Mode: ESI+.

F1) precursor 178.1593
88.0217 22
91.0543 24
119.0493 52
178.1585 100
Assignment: Ion formula probably C12H20N+. Retention time: 3.1 min.

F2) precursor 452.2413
86.0966 19 C5H12N+
104.1070 96 C5H14NO+
125.0001 6 C2H6O4P+
184.0734 100 C5H15NO4P+
434.2306 6 C20H37NO7P+
452.2401 26 precursor
Assignment: Ion C20H39NO8P+, likely [M+H]+ of C20H38NO8P; structure open. Class: Glycerophospholipids. Retention time: 3.1 min.

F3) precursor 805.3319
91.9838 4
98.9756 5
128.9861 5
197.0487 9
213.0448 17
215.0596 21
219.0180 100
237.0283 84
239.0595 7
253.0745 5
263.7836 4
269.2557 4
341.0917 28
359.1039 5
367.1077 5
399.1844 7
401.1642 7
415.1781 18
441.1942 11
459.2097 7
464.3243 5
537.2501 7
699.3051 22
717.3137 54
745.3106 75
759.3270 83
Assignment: Neutral losses: CH2O2 to 759.3270, C2H4O2 to 745.3106. Retention time: 3.7 min.

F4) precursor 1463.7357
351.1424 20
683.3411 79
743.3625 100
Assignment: Ion formula probably C76H112NaO26+. Some main peaks are unassigned, so the spectrum may be mixed. Retention time: 3.7 min.

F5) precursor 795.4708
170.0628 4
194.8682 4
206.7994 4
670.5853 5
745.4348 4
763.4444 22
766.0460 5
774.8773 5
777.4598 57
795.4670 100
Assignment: Neutral losses: H2O to 777.4598, CH4O to 763.4444. Retention time: 3.9 min.

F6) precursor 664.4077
83.0497 4 C5H7O+
83.0859 4 C6H11+
93.0696 4
105.0707 4 C8H9+
107.0858 7 C8H11+
109.1011 27 C8H13+
145.1017 5 C11H13+
147.1167 20 C11H15+
149.0961 8 C10H13O+
161.1317 5 C12H17+
171.1171 8 C13H15+
175.1111 5 C12H15O+
189.1278 44 C13H17O+
199.1487 5 C15H19+
225.1644 5 C17H21+
259.1684 4 C17H23O2+
283.2068 5 C20H27O+
290.0433 4
307.2055 7 C22H27O+
325.2164 47 C22H29O2+
341.2105 5 C22H29O3+
343.2283 19 C22H31O3+
367.2279 34 C24H31O3+
385.2373 33 C24H33O4+
407.2956 14 C28H39O2+
423.2894 13 C28H39O3+
425.3046 22 C28H41O3+
431.2904 5
441.7651 4
449.3057 25
467.3170 100 C30H43O4+
619.5732 4
Assignment: Ion C36H58NO10+, likely [M+NH4]+ of C36H54O10; structure open. Class: Steroids and steroid derivatives. Retention time: 4.2 min.
Chance of each structure for C36H54O10 [M+NH4]+: CC(C)=CC1CC(C)(O)C2C(CC3(C)C4CC=C5C(CC(OC6OC(CO)C(O)C(O)C6O)C(=O)C5(C)C)C4(C)C(=O)CC23C)O1 (in silico): 0.12; not listed: 0.88

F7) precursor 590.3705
95.0491 8 C6H7O+
97.0651 9 C6H9O+
105.0700 6 C8H9+
107.0861 7 C8H11+
109.1016 5 C8H13+
111.0804 30 C7H11O+
121.1018 7 C9H13+
123.0806 21 C8H11O+
137.0969 13 C9H13O+
139.0753 22 C8H11O2+
145.1015 6 C11H13+
149.0954 6 C10H13O+
159.1176 5 C12H15+
161.0970 8 C11H13O+
165.0916 20 C10H13O2+
175.1126 5 C12H15O+
177.1277 5 C12H17O+
183.1176 7 C14H15+
187.1114 7 C13H15O+
189.1279 17 C13H17O+
223.1497 6
241.1595 7 C17H21O+
255.1737 5 C18H23O+
341.2112 5 C22H29O3+
351.1916 5
369.2045 5 C23H29O4+
385.2460 5
387.2181 9 C23H31O5+
421.2756 6
439.2830 8 C28H39O4+
445.2742 8 C30H37O3+
463.2850 43 C30H39O4+
481.2949 100 C30H41O5+
489.7000 5
499.3060 51 C30H43O6+
590.3731 17 precursor
Assignment: Tentatively CCC(=O)OC(C)(C)C=CC(=O)C(C)(O)C1C(O)CC2(C)C3CC=C4C(CC(O)C(=O)C4(C)C)C3(C)C(=O)CC12C (C33H48O8, [M+NH4]+). Retention time: 4.4 min.
Chance of each structure for C33H48O8 [M+NH4]+: CCC(=O)OC(C)(C)C=CC(=O)C(C)(O)C1C(O)CC2(C)C3CC=C4C(CC(O)C(=O)C4(C)C)C3(C)C(=O)CC12C: 0.61; not listed: 0.39

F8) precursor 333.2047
76.9314 2
78.9280 2
277.1036 3
315.1611 3
315.1938 22 C18H28NaO3+
333.2045 100 precursor
Assignment: Ion formula probably C18H30NaO4+. Retention time: 4.5 min.

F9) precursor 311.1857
111.0441 4 C6H7O2+
153.0549 9 C8H9O3+
181.0495 4 C9H9O4+
181.1220 3
191.1068 5 C12H15O2+
209.1175 100 C12H17O3+
237.1124 84 C13H17O4+
255.1227 17 C13H19O5+
293.1750 8 C17H25O4+
311.1863 6 precursor
Assignment: Ion C17H27O5+, likely [M+H]+ of C17H26O5; structure open. Retention time: 4.5 min.

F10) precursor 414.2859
83.0493 4 C5H7O+
101.0598 6 C5H9O2+
107.0492 17 C7H7O+
119.0707 6 C5H11O3+
149.0599 19 C9H9O2+
163.1118 10 C11H15O+
219.1748 16 C15H23O+
267.1229 100
285.1332 53 C14H21O6+
323.1853 23
341.1959 13 C18H29O6+
Assignment: Ion formula C22H40NO6+; adduct and structure open. Retention time: 4.6 min.

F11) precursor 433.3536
79.0546 10 C6H7+
81.0701 46 C6H9+
83.0858 14 C6H11+
91.0545 6 C7H7+
93.0700 23 C7H9+
95.0857 47 C7H11+
97.0650 9 C6H9O+
97.1014 11 C7H13+
105.0699 10 C8H9+
107.0856 18 C8H11+
109.1014 25 C8H13+
119.0858 8 C9H11+
121.1014 33 C9H13+
123.1168 10 C9H15+
127.1119 14 C8H15O+
131.0858 8 C10H11+
133.1014 10 C10H13+
135.1170 25 C10H15+
141.1278 10 C9H17O+
145.1022 8 C11H13+
149.1327 22 C11H17+
159.1171 6 C12H15+
161.1325 6 C12H17+
163.1483 15 C12H19+
167.1431 8 C11H19O+
177.1641 7 C13H21+
181.1591 6 C12H21O+
219.1750 7 C15H23O+
231.1584 10 C12H23O4+
235.2055 9 C16H27O+
245.1756 6 C13H25O4+
249.1851 6
325.2890 6
343.3006 20 C24H39O+
361.3107 100 C24H41O2+
379.3211 74 C24H43O3+
Assignment: Ion C24H49O6+, likely [M+H]+ of C24H48O6; structure open. Retention time: 4.7 min.
Chance of each structure for C24H48O6 [M+H]+: CCCCCCCC(O)C(O)CCC(O)C(O)CCCCCCCCCCC(=O)O (in silico): 0.06; Tetrasclerol F, CCCCCCCCCC(O)C(O)CCC(O)C(O)CCCCCCCCC(=O)O: 0.04; not listed: 0.90

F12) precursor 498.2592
120.9661 13
176.9924 8 C3H7NaO5P+
195.0031 14 C3H9NaO6P+
335.2578 15 C21H35O3+
357.2400 6 C21H34NaO3+
375.2518 7 C21H36NaO4+
437.2057 25 C21H35NaO6P+
455.2170 100 C21H37NaO7P+
498.2588 22 precursor
Assignment: Tentatively the lipid LPE 18:3 (C23H42NO7P, [M+Na]+). Retention time: 4.9 min.

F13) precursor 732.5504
86.0965 17
92.0994 3
115.0755 7 C6H11O2+
117.0910 100 C6H13O2+
136.0755 11
175.1329 35 C9H19O3+
177.0549 7 C10H9O3+
184.0733 15 C9H12O4+•
199.1801 6
213.1603 14
227.1763 12
233.1753 14 C12H25O4+
235.1441 14
263.1390 14
281.2237 3
326.2429 6
337.7008 3
376.2198 4
378.3381 3
396.0747 3
488.2855 4
510.1833 3
588.3773 6
602.3823 5
603.5392 4
701.4565 7
Assignment: Tentatively PPG (12), CC(O)COC(C)COC(C)COC(C)COC(C)COC(C)COC(C)COC(C)COC(C)COC(C)COC(C)COC(C)CO (C36H74O13, [M+NH4]+). A better scan would help confirm this. Retention time: 4.9 min.
Chance of each structure for C36H74O13 [M+NH4]+: PPG (12), CC(O)COC(C)COC(C)COC(C)COC(C)COC(C)COC(C)COC(C)COC(C)COC(C)COC(C)COC(C)CO: 0.63; not listed: 0.37

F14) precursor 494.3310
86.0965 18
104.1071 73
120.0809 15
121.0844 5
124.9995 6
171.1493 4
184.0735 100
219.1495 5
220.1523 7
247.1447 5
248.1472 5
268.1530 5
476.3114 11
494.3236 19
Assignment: By mass alone: 120.0809 C8H10N+, 104.1071 C5H14NO+, 86.0965 C5H12N+. Retention time: 4.9 min.

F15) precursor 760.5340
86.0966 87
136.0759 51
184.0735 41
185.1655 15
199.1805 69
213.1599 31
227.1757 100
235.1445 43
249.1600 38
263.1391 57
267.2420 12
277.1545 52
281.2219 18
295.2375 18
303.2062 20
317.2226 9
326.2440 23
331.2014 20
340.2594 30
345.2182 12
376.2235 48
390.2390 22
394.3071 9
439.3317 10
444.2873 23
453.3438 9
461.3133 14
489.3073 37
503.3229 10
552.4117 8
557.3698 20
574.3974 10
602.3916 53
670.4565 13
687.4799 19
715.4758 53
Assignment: Neutral losses: C2H7N to 715.4758. By mass alone: 136.0759 C8H10NO+, 86.0966 C5H12N+. Retention time: 5.0 min.

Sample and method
Organism: Cucumis melo
Mass spectrometer: q-exactive
Study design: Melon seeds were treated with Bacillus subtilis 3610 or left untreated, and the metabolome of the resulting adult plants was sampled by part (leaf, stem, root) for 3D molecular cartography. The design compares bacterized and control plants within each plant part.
This injection: time: 45 days plant; material: root; treatment: seed bacterization with Bacillus subtilis 3610
Project: Bacterized plants 2 - control and 3610
